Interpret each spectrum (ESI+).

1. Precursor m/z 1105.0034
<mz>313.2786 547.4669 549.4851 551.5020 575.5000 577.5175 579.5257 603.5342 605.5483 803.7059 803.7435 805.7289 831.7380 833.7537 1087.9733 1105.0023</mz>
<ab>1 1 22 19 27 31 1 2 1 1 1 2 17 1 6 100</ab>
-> The ion is C69H134NO8+. Retention 11.4 min.

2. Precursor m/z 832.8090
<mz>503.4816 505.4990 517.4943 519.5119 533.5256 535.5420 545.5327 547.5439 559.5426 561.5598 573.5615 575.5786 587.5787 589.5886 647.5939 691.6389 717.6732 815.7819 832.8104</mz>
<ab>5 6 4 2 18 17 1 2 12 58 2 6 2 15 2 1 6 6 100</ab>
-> Mass differences fit NH3 to 815.7819. Tentative composition C54H106NO4+. Retention 11.2 min.

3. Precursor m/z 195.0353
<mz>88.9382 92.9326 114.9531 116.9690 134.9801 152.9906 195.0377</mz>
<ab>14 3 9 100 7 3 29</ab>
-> Reads as inorganic or metal-containing ion. Retention 11.1 min.

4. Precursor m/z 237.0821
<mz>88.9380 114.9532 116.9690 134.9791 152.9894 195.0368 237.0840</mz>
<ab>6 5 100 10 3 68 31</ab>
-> Reads as calcium adduct ion (CaC8H21O3S+). Retention 11.1 min.

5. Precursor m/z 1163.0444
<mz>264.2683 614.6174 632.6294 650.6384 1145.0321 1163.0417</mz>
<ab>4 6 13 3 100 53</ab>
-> Tentative composition C72H138NO9+. The selected precursor is its M+2 isotope peak. Retention 11.0 min.

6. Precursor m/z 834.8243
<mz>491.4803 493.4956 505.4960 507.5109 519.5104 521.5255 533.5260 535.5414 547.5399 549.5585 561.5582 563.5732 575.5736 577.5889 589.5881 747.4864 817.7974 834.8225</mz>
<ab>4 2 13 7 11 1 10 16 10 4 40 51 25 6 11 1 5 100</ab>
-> Mass differences fit NH3 to 817.7974. Formula: undetermined. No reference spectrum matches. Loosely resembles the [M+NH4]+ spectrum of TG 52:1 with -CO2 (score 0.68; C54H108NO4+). Retention 11.4 min.

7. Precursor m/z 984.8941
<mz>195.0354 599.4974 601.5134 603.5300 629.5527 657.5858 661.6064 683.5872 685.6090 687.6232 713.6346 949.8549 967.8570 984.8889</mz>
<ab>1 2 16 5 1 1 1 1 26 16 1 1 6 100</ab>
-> The ion is C63H118NO6+. A better scan would help confirm this. Retention 11.2 min.

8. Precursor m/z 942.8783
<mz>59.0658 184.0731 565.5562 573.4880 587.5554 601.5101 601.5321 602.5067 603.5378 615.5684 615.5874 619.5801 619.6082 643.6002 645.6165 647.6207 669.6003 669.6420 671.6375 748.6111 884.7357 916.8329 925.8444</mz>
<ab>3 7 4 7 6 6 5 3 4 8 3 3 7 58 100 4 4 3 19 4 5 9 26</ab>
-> Tentative composition C61H116NO5+. Retention 11.3 min.

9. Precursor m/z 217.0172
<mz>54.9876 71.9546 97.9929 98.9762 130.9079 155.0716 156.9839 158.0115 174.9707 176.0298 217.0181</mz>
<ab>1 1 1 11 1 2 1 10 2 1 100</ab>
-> Reads as iron adduct ion (FeC10H11NO+). Retention 11.1 min.

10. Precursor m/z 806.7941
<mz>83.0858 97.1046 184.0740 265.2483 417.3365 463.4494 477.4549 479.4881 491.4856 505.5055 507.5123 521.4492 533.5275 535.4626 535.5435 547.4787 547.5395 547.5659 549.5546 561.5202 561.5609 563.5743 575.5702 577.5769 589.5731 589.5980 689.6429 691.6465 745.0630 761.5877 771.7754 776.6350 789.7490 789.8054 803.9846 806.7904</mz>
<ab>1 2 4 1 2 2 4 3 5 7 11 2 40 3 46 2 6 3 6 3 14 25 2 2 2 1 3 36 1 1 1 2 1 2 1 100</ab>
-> Tentative composition C52H104NO4+. Retention 11.2 min.

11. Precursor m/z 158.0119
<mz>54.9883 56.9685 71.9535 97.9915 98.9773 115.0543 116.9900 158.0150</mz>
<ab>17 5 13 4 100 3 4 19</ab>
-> Reads as inorganic or metal-containing ion. Retention 11.3 min.

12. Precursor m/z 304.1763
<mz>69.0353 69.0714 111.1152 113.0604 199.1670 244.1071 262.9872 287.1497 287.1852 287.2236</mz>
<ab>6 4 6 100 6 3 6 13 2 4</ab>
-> Mass differences fit NH3 to 287.1497. Small ions: 113.0604 C6H9O2+. Ranked ion formulas (unconfirmed): C14H26NO6+ (46% of fragment height). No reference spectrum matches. Retention 11.2 min.

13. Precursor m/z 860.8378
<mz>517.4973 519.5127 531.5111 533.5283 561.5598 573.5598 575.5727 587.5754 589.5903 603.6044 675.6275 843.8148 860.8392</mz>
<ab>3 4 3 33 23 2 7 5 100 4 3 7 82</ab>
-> Tentative composition C56H110NO4+. Another ion of the same compound would help confirm this. Retention 11.4 min.

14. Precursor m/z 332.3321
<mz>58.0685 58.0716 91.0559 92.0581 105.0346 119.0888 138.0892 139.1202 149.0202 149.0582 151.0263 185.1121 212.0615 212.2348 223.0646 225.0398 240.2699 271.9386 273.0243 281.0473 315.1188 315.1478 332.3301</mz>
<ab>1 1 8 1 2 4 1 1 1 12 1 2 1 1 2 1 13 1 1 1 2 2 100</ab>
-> Tentative composition C23H42N+. A better scan would help confirm this. Retention 11.3 min.

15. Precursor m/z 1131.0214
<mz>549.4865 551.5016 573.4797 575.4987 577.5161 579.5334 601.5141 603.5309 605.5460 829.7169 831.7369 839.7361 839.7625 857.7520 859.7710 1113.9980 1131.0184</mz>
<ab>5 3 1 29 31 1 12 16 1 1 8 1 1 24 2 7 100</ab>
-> Mass differences fit NH3 to 1113.9980. The ion is C71H136NO8+. Retention 11.4 min.

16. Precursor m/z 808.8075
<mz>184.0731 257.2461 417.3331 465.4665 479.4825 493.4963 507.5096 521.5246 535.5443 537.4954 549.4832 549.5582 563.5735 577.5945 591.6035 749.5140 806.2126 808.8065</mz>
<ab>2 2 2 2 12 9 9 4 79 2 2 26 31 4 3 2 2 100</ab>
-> Tentative composition C52H106NO4+. Retention 11.4 min.

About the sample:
Source: Mus musculus
Study design: Male mice of three strains (BKS, BL6, BTBR) with wild-type or db/+ or ob/+ genotypes were fed a control diet or a 54% lard high-fat diet for about 32 weeks. Lipidomics of sciatic nerve was used to find lipid changes linked to diet-induced peripheral neuropathy.
Time: 36 weeks of age
Method: QTOF positive mode
Treatment: control diet
Genotype: db/+ heterozygote
Material: sciatic nerve
Strain: BL6 (C57BL/6J)
Title: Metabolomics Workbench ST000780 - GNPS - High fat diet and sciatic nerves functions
